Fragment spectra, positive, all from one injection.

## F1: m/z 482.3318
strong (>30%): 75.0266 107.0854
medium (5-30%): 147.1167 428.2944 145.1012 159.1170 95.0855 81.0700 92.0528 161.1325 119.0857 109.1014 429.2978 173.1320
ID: Best ion formula, uncertain: C27H48NO4S+. Likely class: Steroids and steroid derivatives. This scan alone may not settle the call. Estimated probability 0.85. Observed at 247 s.
Peak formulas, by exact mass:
- 173.1320 C13H17+
- 161.1325 C12H17+
- 159.1170 C12H15+
- 147.1167 C11H15+
- 145.1012 C11H13+
- 119.0857 C9H11+
- 109.1014 C8H13+
- 107.0854 C8H11+
- 95.0855 C7H11+
- 92.0528 C3H10NS+
- 81.0700 C6H9+
- 75.0266 C3H7S+

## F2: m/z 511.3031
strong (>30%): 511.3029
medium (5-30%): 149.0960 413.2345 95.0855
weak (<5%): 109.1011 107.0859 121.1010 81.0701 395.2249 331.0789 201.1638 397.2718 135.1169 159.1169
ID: Likely formula C29H44O6 ([M+Na]+, ion C29H44NaO6+). Estimated probability 0.87. Observed at 254 s.
Peak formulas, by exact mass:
- 511.3029 C29H44NaO6+ (precursor)
- 413.2345 C25H33O5+
- 201.1638 C15H21+
- 159.1169 C12H15+
- 149.0960 C10H13O+
- 135.1169 C10H15+
- 109.1011 C8H13+
- 107.0859 C8H11+
- 95.0855 C7H11+
- 81.0701 C6H9+

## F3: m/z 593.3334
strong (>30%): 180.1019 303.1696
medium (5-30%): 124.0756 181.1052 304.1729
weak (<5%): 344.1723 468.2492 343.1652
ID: [M+H]+ of C33H44N4O6; best candidate, uncertain: Urobilinogen, CCC1=C(C)C(Cc2[nH]c(Cc3[nH]c(CC4NC(=O)C(C)=C4CC)c(C)c3CCC(=O)O)c(CCC(=O)O)c2C)NC1=O. Likely class: Tetrapyrroles and derivatives. Estimated probability 0.65. Observed at 263 s.
Chance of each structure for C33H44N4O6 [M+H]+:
- Urobilinogen, CCC1=C(C)C(Cc2[nH]c(Cc3[nH]c(CC4NC(=O)C(C)=C4CC)c(C)c3CCC(=O)O)c(CCC(=O)O)c2C)NC1=O (0.65)
- CCC1=C(C)C(Cc2[nH]c(Cc3[nH]c(CC4NC(=O)C(CC)=C4C)c(C)c3CCC(=O)O)c(CCC(=O)O)c2C)NC1=O (0.06)
- not listed (0.29)
Peak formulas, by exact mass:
- 303.1696 C17H23N2O3+
- 180.1019 C10H14NO2+
- 124.0756 C7H10NO+

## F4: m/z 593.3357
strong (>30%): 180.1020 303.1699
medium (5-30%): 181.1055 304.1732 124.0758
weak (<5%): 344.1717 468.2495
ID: [M+H]+ of C33H44N4O6; best candidate, uncertain: Urobilinogen, CCC1=C(C)C(Cc2[nH]c(Cc3[nH]c(CC4NC(=O)C(C)=C4CC)c(C)c3CCC(=O)O)c(CCC(=O)O)c2C)NC1=O. Likely class: Tetrapyrroles and derivatives. Estimated probability 0.65. Observed at 253 s.
Chance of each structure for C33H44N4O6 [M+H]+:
- Urobilinogen, CCC1=C(C)C(Cc2[nH]c(Cc3[nH]c(CC4NC(=O)C(C)=C4CC)c(C)c3CCC(=O)O)c(CCC(=O)O)c2C)NC1=O (0.65)
- CCC1=C(C)C(Cc2[nH]c(Cc3[nH]c(CC4NC(=O)C(CC)=C4C)c(C)c3CCC(=O)O)c(CCC(=O)O)c2C)NC1=O (0.06)
- not listed (0.29)
Peak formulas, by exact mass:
- 303.1699 C17H23N2O3+
- 180.1020 C10H14NO2+
- 124.0758 C7H10NO+

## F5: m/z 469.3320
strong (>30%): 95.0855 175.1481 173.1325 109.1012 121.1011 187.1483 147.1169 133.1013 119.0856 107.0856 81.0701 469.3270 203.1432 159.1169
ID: Low-mass fragments fit 173.1325 C13H17+, 159.1169 C12H15+, 147.1169 C11H15+, 119.0856 C9H11+, 109.1012 C8H13+, 107.0856 C8H11+, 95.0855 C7H11+, 81.0701 C6H9+. No confident formula. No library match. Observed at 302 s.

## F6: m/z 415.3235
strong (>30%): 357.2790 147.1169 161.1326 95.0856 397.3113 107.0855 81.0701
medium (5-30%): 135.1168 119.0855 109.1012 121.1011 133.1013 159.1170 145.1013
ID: Tentatively CC(CCC(=O)OCCCO)C1CCC2C3CCC4CC(O)CCC4(C)C3CC(O)C12C or a related isomer (C27H46O5, [M+H-2H2O]+). Likely class: Steroids and steroid derivatives. Estimated probability 0.60. Observed at 279 s.
Chance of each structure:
- CC(CCC(=O)OCCCO)C1CCC2C3CCC4CC(O)CCC4(C)C3CC(O)C12C as [M+H-2H2O]+ (0.30)
- CC(CCC(=O)OCCCO)C1CCC2C3C(O)CC4CC(O)CCC4(C)C3CCC12C as [M+H-2H2O]+ (0.14)
- C=CCOC(=O)CCC(C)C1CCC2C3CCC4CC(O)CCC4(C)C3CC(O)C12C as [M+H-H2O]+ (0.07)
- COCCOC(=O)CCC(C)C1CCC2C3CCC4CC(O)CCC4(C)C3CC(O)C12C as [M+H-2H2O]+ (0.03)
- not listed (0.46)
Peak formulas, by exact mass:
- 397.3113 C27H41O2+
- 357.2790 C24H37O2+
- 161.1326 C12H17+
- 159.1170 C12H15+
- 147.1169 C11H15+
- 145.1013 C11H13+
- 135.1168 C10H15+
- 119.0855 C9H11+
- 109.1012 C8H13+
- 107.0855 C8H11+
- 95.0856 C7H11+
- 81.0701 C6H9+

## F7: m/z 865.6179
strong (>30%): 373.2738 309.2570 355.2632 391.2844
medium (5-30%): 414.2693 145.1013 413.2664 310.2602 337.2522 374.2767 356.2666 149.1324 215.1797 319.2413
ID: Low-mass fragments fit 149.1324 C11H17+, 145.1013 C11H13+. No confident formula. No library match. Observed at 285 s.

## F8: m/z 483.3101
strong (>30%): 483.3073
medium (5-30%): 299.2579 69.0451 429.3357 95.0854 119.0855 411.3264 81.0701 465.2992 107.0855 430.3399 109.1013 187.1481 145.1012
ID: Losses from the precursor: H2O to 465.2992. Low-mass fragments fit 145.1012 C11H13+, 119.0855 C9H11+, 109.1013 C8H13+, 107.0855 C8H11+, 95.0854 C7H11+, 81.0701 C6H9+, 69.0451 C3H5N2+. No confident formula. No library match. Observed at 291 s.

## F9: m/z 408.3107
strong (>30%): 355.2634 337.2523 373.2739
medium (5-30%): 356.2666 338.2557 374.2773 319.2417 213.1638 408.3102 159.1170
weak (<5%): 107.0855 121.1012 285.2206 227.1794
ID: Tentatively 7alpha-hydroxy-3-oxo-5beta-cholan-24-oate, CC(CCC(=O)O)C1CCC2C3C(O)CC4CC(=O)CCC4(C)C3CCC12C or a related isomer (C24H38O4, [M+NH4]+). Likely class: Steroids and steroid derivatives. Estimated probability 0.68. Observed at 299 s.
Chance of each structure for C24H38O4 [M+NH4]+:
- 7alpha-hydroxy-3-oxo-5beta-cholan-24-oate, CC(CCC(=O)O)C1CCC2C3C(O)CC4CC(=O)CCC4(C)C3CCC12C (0.41)
- 12alpha-hydroxy-3-oxo-5beta-cholan-24-oate, CC(CCC(=O)O)C1CCC2C3CCC4CC(=O)CCC4(C)C3CC(O)C12C (0.24)
- 3beta-Hydroxy-11-oxo-5beta-cholan-24-oic Acid, CC(CCC(=O)O)C1CCC2C3CCC4CC(O)CCC4(C)C3C(=O)CC12C (0.06)
- CC(CCC(=O)O)C1CCC2C3CC(=O)C4CC(O)CCC4(C)C3CCC12C (0.05)
- not listed (0.24)
Peak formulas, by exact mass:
- 408.3102 C24H42NO4+ (precursor)
- 373.2739 C24H37O3+
- 355.2634 C24H35O2+
- 337.2523 C24H33O+
- 319.2417 C24H31+
- 213.1638 C16H21+
- 159.1170 C12H15+
- 107.0855 C8H11+

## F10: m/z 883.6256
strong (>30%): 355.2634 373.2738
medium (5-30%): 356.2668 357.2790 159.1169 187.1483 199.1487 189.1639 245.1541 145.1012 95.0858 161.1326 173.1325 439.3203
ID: A weak lead: CAR 17:2;O2, C24H43NO6, [2M+H]+. This ion alone may not settle the call. Estimated probability 0.76. Observed at 260 s.
Peak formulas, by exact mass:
- 439.3203 C29H43O3+
- 373.2738 C24H37O3+
- 357.2790 C24H37O2+
- 355.2634 C24H35O2+
- 245.1541 C16H21O2+
- 199.1487 C15H19+
- 189.1639 C14H21+
- 187.1483 C14H19+
- 173.1325 C13H17+
- 161.1326 C12H17+
- 159.1169 C12H15+
- 145.1012 C11H13+
- 95.0858 C7H11+

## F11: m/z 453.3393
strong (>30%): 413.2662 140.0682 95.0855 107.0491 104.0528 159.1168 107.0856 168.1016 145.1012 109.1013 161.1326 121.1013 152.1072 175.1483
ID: Ion formula C30H45O3+; adduct and structure open. Estimated probability 1.00. Observed at 288 s.
Peak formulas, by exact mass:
- 175.1483 C13H19+
- 161.1326 C12H17+
- 159.1168 C12H15+
- 145.1012 C11H13+
- 109.1013 C8H13+
- 107.0856 C8H11+
- 107.0491 C7H7O+
- 95.0855 C7H11+

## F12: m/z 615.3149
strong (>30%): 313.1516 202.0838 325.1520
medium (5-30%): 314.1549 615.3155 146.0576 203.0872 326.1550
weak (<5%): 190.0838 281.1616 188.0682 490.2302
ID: Likely Urobilinogen, CCC1=C(C)C(Cc2[nH]c(Cc3[nH]c(CC4NC(=O)C(C)=C4CC)c(C)c3CCC(=O)O)c(CCC(=O)O)c2C)NC1=O (C33H44N4O6, [M+Na]+). Likely class: Tetrapyrroles and derivatives. Estimated probability 0.73. Observed at 265 s.
Chance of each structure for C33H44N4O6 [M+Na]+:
- Urobilinogen, CCC1=C(C)C(Cc2[nH]c(Cc3[nH]c(CC4NC(=O)C(C)=C4CC)c(C)c3CCC(=O)O)c(CCC(=O)O)c2C)NC1=O (0.73)
- CCC1=C(C)C(Cc2[nH]c(Cc3[nH]c(CC4NC(=O)C(CC)=C4C)c(C)c3CCC(=O)O)c(CCC(=O)O)c2C)NC1=O (0.08)
- not listed (0.19)
Peak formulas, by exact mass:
- 615.3155 C33H44N4NaO6+ (precursor)
- 202.0838 C10H13NNaO2+
- 190.0838 C9H13NNaO2+
- 146.0576 C7H9NNaO+

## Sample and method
Species: Mus musculus
Mass spectrometer: Q Exactive
Study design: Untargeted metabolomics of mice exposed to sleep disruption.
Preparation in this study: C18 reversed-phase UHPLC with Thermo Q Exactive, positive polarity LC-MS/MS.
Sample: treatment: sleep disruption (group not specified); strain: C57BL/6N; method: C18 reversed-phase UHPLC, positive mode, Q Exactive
Study: ONR MouseStudy
